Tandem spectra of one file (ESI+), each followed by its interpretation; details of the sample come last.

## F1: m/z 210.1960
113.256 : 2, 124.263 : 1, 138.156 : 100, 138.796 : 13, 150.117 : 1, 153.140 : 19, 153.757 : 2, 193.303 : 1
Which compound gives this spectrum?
Composition C12H24N3+; not identified further. A better scan would help confirm this. Some main peaks are unassigned, so the spectrum may be mixed. Retention 74.3 min.

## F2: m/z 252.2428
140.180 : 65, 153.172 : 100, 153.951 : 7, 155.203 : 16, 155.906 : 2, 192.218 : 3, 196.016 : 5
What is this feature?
Composition C15H30N3+; not identified further. A better scan would help confirm this. Some main peaks are unassigned, so the spectrum may be mixed. Retention 73.9 min.

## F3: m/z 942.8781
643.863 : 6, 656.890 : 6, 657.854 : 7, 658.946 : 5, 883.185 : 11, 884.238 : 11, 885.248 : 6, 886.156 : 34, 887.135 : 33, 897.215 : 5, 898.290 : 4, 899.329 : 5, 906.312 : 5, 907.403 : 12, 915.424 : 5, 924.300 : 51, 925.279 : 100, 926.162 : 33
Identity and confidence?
Ion formula probably C61H116NO5+. A better scan would help confirm this. Some main peaks are unassigned, so the spectrum may be mixed. Retention 73.3 min.

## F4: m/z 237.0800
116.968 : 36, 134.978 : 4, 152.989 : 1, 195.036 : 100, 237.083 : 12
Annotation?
Probably not a sample metabolite as such: calcium adduct ion, CaC8H21O3S+. Retention 73.9 min.

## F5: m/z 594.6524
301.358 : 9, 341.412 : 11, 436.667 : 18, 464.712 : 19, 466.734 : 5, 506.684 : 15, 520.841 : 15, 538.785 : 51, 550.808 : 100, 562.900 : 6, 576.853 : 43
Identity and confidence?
Composition C40H84NO+; not identified further. A better scan would help confirm this. Retention 73.4 min.

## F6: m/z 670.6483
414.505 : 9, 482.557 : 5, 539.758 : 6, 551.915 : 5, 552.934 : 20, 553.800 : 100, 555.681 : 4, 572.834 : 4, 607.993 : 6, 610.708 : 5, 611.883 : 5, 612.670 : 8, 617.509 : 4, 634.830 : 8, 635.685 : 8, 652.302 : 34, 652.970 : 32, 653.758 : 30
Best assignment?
Ion formula probably C45H84NO2+. A better scan would help confirm this. Retention 74.3 min.

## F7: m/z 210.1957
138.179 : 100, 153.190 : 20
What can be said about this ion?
Composition C12H24N3+; not identified further. A better scan would help confirm this. Some main peaks are unassigned, so the spectrum may be mixed. Retention 73.3 min.

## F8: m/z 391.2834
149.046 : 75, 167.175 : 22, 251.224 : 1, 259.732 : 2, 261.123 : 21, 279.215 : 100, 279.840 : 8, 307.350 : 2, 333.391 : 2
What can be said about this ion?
Ion formula probably C24H39O4+. Some main peaks are unassigned, so the spectrum may be mixed. Retention 74.0 min.

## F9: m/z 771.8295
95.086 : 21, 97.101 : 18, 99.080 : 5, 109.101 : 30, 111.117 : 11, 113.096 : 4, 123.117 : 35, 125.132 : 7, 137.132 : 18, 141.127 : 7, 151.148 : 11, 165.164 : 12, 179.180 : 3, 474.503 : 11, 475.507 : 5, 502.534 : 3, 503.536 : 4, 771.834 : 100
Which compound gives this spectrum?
Fragments with one fitting formula: 165.164 C12H21+, 151.148 C11H19+, 137.132 C10H17+, 125.132 C9H17+, 123.117 C9H15+, 111.117 C8H15+, 109.101 C8H13+, 97.101 C7H13+, 95.086 C7H11+. Retention 73.6 min.

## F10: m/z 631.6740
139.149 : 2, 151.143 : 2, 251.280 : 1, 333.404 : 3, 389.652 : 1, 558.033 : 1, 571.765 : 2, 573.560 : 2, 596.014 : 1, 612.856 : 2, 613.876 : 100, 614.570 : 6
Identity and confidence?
Composition C44H87O+; not identified further. A better scan would help confirm this. Some main peaks are unassigned, so the spectrum may be mixed. Retention 73.8 min.

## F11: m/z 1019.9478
95.085 : 15 [C7H11+], 109.101 : 10 [C8H13+], 121.101 : 7 [C9H13+], 123.117 : 9 [C9H15+], 135.117 : 12 [C10H15+], 147.117 : 10 [C11H15+], 149.132 : 7 [C11H17+], 161.132 : 9 [C12H17+], 163.148 : 6 [C12H19+], 175.148 : 8 [C13H19+], 369.351 : 27 [C27H45+], 689.617 : 8, 697.661 : 7 [C51H85+], 703.639 : 7 [C49H83O2+], 737.693 : 13 [C54H89+], 757.686 : 6 [C53H89O2+], 907.790 : 5, 1019.936 : 100
Which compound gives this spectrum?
Ion formula probably C72H123O2+. A better scan would help confirm this. Retention 73.3 min.
Possible structures for C72H122O2 [M+H]+ (probability): CC(C)CCCC(C)C1CCC2C3CC=C4CC(CCCCCCCCC=CCCCCCCCC(=O)OC5CCC6(C)C(=CCC7C6CCC6(C)C(C(C)CCCC(C)C)CCC76)C5)CCC4(C)C3CCC12C 27%; none of these 73%

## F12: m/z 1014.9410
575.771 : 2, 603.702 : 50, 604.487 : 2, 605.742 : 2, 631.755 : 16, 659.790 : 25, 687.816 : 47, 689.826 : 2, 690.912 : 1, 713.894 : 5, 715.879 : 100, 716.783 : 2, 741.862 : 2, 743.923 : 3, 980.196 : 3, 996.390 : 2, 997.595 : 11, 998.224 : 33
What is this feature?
Ion formula probably C65H124NO6+. A better scan would help confirm this. Retention 73.8 min.

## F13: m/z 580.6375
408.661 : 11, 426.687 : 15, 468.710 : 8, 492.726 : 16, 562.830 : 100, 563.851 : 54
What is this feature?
Ion formula probably C39H82NO+. Retention 73.9 min.

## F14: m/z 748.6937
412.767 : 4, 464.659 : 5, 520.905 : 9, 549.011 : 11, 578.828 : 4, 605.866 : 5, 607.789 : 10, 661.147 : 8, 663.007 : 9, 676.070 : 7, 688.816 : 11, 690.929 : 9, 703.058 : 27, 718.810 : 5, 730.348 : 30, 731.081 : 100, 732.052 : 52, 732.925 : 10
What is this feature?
Ion formula probably C51H90NO2+. Retention 74.4 min.

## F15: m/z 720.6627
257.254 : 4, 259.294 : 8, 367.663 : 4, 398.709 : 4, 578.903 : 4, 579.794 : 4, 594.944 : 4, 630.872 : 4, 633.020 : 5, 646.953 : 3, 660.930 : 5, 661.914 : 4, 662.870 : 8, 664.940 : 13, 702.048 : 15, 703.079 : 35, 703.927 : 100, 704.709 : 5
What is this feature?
Ion formula probably C49H86NO2+. A better scan would help confirm this. Retention 73.6 min.

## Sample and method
Species: Homo sapiens
Mass spectrometer: LTQ Orbitrap Velos
Preparation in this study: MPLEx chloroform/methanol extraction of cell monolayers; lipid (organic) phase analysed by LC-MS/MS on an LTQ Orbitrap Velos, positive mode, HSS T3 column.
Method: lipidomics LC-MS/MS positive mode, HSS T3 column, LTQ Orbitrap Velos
Time: 36 h
Material: primary human airway epithelial cells
Treatment: icMERS-CoV infection
Title: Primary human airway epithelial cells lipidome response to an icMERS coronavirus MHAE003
